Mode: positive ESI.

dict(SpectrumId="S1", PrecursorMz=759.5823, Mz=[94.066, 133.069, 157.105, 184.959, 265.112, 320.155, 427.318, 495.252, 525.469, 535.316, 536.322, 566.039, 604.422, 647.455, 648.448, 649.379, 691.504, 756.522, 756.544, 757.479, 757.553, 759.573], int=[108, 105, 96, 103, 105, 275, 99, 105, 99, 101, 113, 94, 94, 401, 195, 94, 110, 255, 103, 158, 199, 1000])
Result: Tentative composition C44H80NaO8+. This scan alone may not settle the call. Eluted at 8.2 min.

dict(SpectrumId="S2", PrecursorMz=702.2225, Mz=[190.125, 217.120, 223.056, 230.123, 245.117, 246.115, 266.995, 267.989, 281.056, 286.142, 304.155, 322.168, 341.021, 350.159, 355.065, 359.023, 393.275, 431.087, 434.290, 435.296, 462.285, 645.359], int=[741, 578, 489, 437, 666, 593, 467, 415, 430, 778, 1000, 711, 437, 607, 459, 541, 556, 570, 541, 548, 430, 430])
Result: Likely siloxane background ion. This scan alone may not settle the call. (p = 0.88). Eluted at 8.2 min.

dict(SpectrumId="S3", PrecursorMz=939.6069, Mz=[219.173, 220.176, 255.102, 301.174, 302.175, 307.092, 328.156, 414.729, 416.176, 439.463, 472.235, 529.730, 598.380, 631.402, 632.402, 639.417, 661.411, 662.416, 935.353, 937.581, 937.887, 939.593], int=[169, 33, 25, 33, 26, 26, 28, 24, 31, 24, 29, 26, 24, 34, 29, 33, 119, 57, 31, 55, 26, 1000], ann=["", "", "C16H15O3+", "C17H26NaO3+", "", "", "", "", "", "", "", "", "", "", "", "", "", "", "", "", "", "C56H84NaO10+ precursor"])
Result: Tentatively CC(C)(C)c1cc(CCC(=O)OCC(CO)(COC(=O)CCc2cc(C(C)(C)C)c(O)c(C(C)(C)C)c2)COC(=O)CCc2cc(C(C)(C)C)c(O)c(C(C)(C)C)c2)cc(C(C)(C)C)c1O (C56H84O10, [M+Na]+). Another ion of the same compound would help confirm this. (p = 0.55). Eluted at 8.3 min.

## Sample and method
MS platform: maXis
Sample: dose: 10 µM; extract: methanol; run type: standard
Study: NIH Pharmacologically Active Library
